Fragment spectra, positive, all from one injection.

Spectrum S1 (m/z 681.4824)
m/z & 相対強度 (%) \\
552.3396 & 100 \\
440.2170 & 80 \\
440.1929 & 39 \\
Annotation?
Tentative composition C42H67NO4P+. The selected precursor is its M+1 isotope peak.

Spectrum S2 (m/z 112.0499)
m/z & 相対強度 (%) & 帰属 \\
95.0226 & 100 & C4H3N2O+ \\
52.0183 & 58 & C3H2N+ \\
Annotation?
Ion C4H6N3O+, likely [M+H]+ of C4H5N3O; structure open.
Candidates for C4H5N3O [M+H]+, with the chance of each: 0.15 Cytosine, N=c1ccnc(O)[nH]1 | 0.04 Isocytosine, Nc1nc(=O)cc[nH]1 | 0.81 other

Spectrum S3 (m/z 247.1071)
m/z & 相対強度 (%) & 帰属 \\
118.0640 & 100 & C8H8N+ \\
115.0534 & 91 & C9H7+ \\
159.0925 & 90 & C10H11N2+ \\
169.0757 & 7 & C11H9N2+ \\
128.0475 & 5 &  \\
Identity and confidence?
Tentatively N-Acetyltryptophan, CC(=O)NC(Cc1c[nH]c2ccccc12)C(=O)O (C13H14N2O3, [M+H]+).
Candidates for C13H14N2O3 [M+H]+, with the chance of each: 0.61 N-Acetyltryptophan, CC(=O)NC(Cc1c[nH]c2ccccc12)C(=O)O | 0.39 other

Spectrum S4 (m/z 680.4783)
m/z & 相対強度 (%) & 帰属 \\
663.4538 & 100 & C42H64O4P+ \\
495.2650 & 44 & C30H40O4P+ \\
439.2014 & 12 & C26H32O4P+ \\
Annotation?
[M+NH4]+ of C42H63O4P, probably Tris(2,4-di-tert-butylphenyl)phosphate, CC(C)(C)c1ccc(OP(=O)(Oc2ccc(C(C)(C)C)cc2C(C)(C)C)Oc2ccc(C(C)(C)C)cc2C(C)(C)C)c(C(C)(C)C)c1. Likely class: Organic phosphoric acids and derivatives.
Candidates for C42H63O4P [M+NH4]+, with the chance of each: 0.74 Tris(2,4-di-tert-butylphenyl)phosphate, CC(C)(C)c1ccc(OP(=O)(Oc2ccc(C(C)(C)C)cc2C(C)(C)C)Oc2ccc(C(C)(C)C)cc2C(C)(C)C)c(C(C)(C)C)c1 | 0.26 other

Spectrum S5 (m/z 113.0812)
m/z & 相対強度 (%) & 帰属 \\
42.0337 & 100 & C2H4N+ \\
43.0420 & 10 &  \\
44.0488 & 10 & C2H6N+ \\
113.0787 & 10 &  \\
41.0392 & 5 &  \\
43.0289 & 5 &  \\
Annotation?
Tentative composition C4H9N4+.

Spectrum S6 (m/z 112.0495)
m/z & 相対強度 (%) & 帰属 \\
95.0247 & 100 & C4H3N2O+ \\
52.0163 & 67 &  \\
Best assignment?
Ion C4H6N3O+, likely [M+H]+ of C4H5N3O; structure open.
Candidates for C4H5N3O [M+H]+, with the chance of each: 0.15 Cytosine, N=c1ccnc(O)[nH]1 | 0.04 Isocytosine, Nc1nc(=O)cc[nH]1 | 0.81 other

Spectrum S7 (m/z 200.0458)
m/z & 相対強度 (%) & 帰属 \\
118.0646 & 100 & C8H8N+ \\
77.0378 & 7 & C6H5+ \\
104.0473 & 7 &  \\
65.0398 & 5 & C5H5+ \\
102.0482 & 5 &  \\
137.0145 & 5 & C8H6Cl+ \\
Best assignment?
Tentatively Fenclonine, NC(Cc1ccc(Cl)cc1)C(=O)O (C9H10ClNO2, [M+H]+).
Candidates for C9H10ClNO2 [M+H]+, with the chance of each: 0.61 Fenclonine, NC(Cc1ccc(Cl)cc1)C(=O)O | 0.10 2-Chloro-phenylalanine, NC(Cc1ccccc1Cl)C(=O)O | 0.03 3-chloro-phenylalanine, NC(Cc1cccc(Cl)c1)C(=O)O | 0.26 other

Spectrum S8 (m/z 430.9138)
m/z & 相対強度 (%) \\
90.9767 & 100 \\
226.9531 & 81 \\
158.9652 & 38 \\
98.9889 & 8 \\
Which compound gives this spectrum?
Reads as inorganic or metal-containing ion.
